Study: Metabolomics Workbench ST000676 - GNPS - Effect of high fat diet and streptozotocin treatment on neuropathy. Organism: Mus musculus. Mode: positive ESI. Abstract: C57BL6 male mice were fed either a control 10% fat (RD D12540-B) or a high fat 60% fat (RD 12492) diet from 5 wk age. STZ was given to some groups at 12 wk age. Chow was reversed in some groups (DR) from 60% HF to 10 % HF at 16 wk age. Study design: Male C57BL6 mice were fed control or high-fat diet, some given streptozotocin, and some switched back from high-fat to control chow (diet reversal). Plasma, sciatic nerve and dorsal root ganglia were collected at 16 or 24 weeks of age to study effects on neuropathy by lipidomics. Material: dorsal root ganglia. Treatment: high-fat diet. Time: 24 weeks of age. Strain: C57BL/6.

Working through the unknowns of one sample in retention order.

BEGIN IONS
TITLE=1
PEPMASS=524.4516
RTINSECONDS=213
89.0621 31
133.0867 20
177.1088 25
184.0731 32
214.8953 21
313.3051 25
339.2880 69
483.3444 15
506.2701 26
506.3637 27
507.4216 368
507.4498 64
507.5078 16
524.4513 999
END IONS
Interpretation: The ion is C28H62NO7+. A better scan would help confirm this.

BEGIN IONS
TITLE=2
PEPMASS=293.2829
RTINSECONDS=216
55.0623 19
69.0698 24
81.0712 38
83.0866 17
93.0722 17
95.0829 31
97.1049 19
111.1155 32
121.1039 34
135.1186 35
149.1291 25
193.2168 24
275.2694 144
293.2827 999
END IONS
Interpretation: Tentative composition C20H37O+.

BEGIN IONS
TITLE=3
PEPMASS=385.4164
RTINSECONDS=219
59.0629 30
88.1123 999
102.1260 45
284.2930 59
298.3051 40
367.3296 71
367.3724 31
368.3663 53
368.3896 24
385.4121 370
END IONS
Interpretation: Low-mass fragments fit 88.1123 C5H14N+. Tentative formulas, best first: C24H53N2O+ 0.14. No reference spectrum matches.
